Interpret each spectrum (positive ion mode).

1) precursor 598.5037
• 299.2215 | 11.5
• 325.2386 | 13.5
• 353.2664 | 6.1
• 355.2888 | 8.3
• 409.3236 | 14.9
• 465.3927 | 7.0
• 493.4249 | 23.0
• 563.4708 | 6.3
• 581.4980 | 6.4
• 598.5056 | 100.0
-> Tentative composition C35H68NO6+. This scan alone may not settle the call. RT 446 s.

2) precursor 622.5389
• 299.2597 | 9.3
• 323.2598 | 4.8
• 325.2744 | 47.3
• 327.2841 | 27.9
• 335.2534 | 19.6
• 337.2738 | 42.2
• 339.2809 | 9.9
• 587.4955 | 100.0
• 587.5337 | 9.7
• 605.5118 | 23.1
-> Composition C38H72NO5+; not identified further. This scan alone may not settle the call. RT 446 s.

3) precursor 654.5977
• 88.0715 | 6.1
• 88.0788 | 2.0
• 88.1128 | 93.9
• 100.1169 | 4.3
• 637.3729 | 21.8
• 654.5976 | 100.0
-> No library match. Formula candidates: C40H80NO5+ (score 0.22, explains 48%). By mass alone: 88.1128 C5H14N+. RT 447 s.

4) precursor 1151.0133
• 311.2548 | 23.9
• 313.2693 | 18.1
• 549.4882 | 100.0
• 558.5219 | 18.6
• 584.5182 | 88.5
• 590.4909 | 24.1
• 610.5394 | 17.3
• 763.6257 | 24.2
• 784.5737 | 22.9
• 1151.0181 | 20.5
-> Composition C70H136NO10+; not identified further. This ion alone may not settle the call. Some main peaks are unassigned, so the spectrum may be mixed. RT 448 s.

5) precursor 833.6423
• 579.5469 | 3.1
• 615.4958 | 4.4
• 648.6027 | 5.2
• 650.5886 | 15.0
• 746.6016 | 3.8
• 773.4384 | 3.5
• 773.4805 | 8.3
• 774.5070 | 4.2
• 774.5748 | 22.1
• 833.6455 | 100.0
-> Tentatively the lipid SM 42:3;O2 (C47H91N2O6P, [M+Na]+). This scan alone may not settle the call. RT 450 s.

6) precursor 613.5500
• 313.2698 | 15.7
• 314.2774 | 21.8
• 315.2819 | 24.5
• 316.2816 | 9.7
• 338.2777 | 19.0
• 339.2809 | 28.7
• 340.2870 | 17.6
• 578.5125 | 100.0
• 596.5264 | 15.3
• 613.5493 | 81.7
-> Composition C36H73N2O5+; not identified further. This ion alone may not settle the call. RT 452 s.

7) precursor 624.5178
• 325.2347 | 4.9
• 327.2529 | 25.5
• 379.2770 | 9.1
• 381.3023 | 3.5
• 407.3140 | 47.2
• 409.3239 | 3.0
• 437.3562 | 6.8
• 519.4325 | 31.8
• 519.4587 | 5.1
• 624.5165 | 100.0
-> Ion C37H70NO6+, likely [M+NH4]+ of C37H66O6; structure open. This scan alone may not settle the call. RT 452 s.

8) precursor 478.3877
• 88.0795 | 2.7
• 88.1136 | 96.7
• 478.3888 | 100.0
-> Tentative composition C29H52NO4+. RT 454 s.

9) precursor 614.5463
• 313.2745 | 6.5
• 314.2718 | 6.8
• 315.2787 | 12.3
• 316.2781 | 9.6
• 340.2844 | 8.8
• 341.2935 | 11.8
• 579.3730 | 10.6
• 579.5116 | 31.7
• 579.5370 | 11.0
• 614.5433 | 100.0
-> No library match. Formula candidates: C40H72NO3+ (score 0.26, explains 46%). Neutral losses: H2O + NH3 to 579.5116. RT 455 s.

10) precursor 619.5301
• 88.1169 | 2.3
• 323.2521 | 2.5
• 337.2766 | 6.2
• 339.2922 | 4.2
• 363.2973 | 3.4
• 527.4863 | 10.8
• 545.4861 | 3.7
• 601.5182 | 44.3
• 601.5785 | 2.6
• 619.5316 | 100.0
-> Tentative composition C39H71O5+. RT 462 s.

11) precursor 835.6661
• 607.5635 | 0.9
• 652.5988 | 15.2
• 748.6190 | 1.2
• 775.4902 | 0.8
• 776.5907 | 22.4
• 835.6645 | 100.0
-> Main product ions: 776.5907 C44H84NNaO6P+, 652.5988 C42H79NNaO2+. Likely the lipid SM 42:2;O2 (C47H93N2O6P, [M+Na]+). RT 470 s.

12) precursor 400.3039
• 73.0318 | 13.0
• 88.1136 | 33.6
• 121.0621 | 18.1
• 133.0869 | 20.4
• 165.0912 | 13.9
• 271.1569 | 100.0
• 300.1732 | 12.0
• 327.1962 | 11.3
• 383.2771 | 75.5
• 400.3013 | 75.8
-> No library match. No confident formula. RT 472 s.

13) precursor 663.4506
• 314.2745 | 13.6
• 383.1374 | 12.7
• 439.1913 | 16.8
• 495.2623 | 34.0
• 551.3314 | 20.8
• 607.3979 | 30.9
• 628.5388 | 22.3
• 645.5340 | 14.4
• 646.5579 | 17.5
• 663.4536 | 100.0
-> Composition C42H64O4P+; not identified further. RT 473 s.

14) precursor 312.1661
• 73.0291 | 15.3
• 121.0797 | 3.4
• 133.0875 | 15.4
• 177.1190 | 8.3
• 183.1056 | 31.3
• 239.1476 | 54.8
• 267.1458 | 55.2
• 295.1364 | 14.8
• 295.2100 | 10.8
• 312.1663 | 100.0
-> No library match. No confident formula. Neutral losses: CH3NO to 267.1458. By mass alone: 73.0291 C3H5O2+. RT 474 s.

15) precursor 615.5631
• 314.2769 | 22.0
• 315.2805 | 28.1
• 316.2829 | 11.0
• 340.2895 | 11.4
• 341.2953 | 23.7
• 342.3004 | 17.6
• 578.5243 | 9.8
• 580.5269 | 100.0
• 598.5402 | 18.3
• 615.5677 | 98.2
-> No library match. Formula candidates: C36H75N2O5+ (score 0.81, explains 51%). Top candidate: [M+H]+ of C36H74N2O5. Neutral losses: NH3 to 598.5402, H2O + NH3 to 580.5269. RT 477 s.

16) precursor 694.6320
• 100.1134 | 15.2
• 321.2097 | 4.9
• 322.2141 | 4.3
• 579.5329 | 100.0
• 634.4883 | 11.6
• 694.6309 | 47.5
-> Tentative composition C43H84NO5+. RT 478 s.

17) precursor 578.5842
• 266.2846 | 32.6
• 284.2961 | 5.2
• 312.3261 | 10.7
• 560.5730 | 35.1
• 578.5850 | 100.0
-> Fragment formulas: 312.3261 C20H42NO+, 284.2961 C18H38NO+, 266.2846 C18H36N+. Composition C38H76NO2+; not identified further. RT 485 s.
Possible structures for C38H75NO2 [M+H]+ (probability): N-[(E,2S,3R)-3-hydroxyoctadec-4-en-2-yl]icosanamide, CCCCCCCCCCCCCC=CC(O)C(C)NC(=O)CCCCCCCCCCCCCCCCCCC: 30%; N-[(E,2R)-1-hydroxyoctadec-4-en-2-yl]icosanamide, CCCCCCCCCCCCCC=CCC(CO)NC(=O)CCCCCCCCCCCCCCCCCCC: 5%; none of these: 65%

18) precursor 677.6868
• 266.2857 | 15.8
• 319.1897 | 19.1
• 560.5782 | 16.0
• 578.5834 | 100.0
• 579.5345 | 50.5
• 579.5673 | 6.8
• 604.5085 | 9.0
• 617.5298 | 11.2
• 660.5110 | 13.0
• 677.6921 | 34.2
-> Reads as inorganic or metal-containing ion. RT 486 s.

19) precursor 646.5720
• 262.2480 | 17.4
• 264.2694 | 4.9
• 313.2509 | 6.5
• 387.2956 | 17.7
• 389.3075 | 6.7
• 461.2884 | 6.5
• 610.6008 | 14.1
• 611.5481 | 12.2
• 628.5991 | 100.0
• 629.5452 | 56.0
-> Composition C39H77NNaO4+; not identified further. This ion alone may not settle the call. RT 488 s.

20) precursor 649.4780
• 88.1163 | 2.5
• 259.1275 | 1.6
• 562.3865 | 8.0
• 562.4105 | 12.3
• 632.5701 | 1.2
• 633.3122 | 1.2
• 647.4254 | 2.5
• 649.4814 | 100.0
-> Composition C37H70KO6+; not identified further. This ion alone may not settle the call. RT 495 s.

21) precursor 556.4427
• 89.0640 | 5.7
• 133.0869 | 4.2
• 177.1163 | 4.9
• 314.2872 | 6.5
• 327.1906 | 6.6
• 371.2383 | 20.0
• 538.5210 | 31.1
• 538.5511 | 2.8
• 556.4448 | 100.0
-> Tentative composition C28H62NO9+. This scan alone may not settle the call. RT 497 s.

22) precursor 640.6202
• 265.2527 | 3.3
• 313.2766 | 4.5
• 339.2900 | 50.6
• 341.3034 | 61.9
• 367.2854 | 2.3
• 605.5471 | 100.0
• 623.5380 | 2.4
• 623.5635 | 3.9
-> Composition C40H82NO4+; not identified further. RT 497 s.

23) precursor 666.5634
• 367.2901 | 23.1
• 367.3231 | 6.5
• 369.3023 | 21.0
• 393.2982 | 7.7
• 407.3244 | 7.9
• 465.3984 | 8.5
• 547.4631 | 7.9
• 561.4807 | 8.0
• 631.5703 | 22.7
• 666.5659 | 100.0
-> Tentative composition C40H76NO6+. This scan alone may not settle the call. RT 498 s.

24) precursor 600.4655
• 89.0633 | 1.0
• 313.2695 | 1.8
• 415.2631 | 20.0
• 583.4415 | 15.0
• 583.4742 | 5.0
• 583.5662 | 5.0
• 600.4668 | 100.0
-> Tentative composition C30H66NO10+. This spectrum alone may not be enough to confirm it. RT 501 s.

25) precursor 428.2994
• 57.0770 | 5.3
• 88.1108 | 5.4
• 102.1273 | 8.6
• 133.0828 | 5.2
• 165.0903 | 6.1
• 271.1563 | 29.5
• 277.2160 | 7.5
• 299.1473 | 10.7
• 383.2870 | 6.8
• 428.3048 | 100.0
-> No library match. No confident formula. By mass alone: 102.1273 C6H16N+. RT 502 s.

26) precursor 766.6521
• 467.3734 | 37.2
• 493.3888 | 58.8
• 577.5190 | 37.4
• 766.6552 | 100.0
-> Main product ions: 577.5190 C37H69O4+, 493.3888 C30H53O5+, 467.3734 C28H51O5+. Tentative composition C46H88NO7+. RT 504 s.

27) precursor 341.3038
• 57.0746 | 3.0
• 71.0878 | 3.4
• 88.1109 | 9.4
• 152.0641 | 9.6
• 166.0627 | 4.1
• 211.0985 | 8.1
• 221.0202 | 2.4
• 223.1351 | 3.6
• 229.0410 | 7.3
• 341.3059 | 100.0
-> Tentative composition C21H41O3+. May be an in-source fragment. RT 508 s.

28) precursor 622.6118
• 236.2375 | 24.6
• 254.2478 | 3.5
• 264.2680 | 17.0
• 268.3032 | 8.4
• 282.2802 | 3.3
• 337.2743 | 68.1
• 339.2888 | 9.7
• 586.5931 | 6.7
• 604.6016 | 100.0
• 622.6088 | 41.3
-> Composition C40H80NO3+; not identified further. This scan alone may not settle the call. RT 508 s.

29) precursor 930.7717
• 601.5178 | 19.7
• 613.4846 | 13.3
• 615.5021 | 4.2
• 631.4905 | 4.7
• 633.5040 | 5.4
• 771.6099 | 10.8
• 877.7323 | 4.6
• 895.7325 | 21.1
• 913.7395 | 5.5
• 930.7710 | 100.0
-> Composition C57H104NO8+; not identified further. RT 512 s.

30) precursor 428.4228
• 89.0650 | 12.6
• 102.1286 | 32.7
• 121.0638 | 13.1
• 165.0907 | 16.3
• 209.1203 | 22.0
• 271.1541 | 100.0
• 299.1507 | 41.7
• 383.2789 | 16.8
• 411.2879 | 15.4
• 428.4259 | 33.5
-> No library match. No confident formula. By mass alone: 102.1286 C6H16N+. RT 513 s.

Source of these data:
Source: Homo sapiens
Sample metadata: method: QTOF positive mode; material: subcutaneous adipose tissue; treatment: one hour after acute exercise
Title: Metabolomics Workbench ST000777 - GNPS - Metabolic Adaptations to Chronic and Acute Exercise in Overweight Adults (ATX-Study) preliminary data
Keywords: Metabolomics Workbench, ST000777, MS analysis
Repository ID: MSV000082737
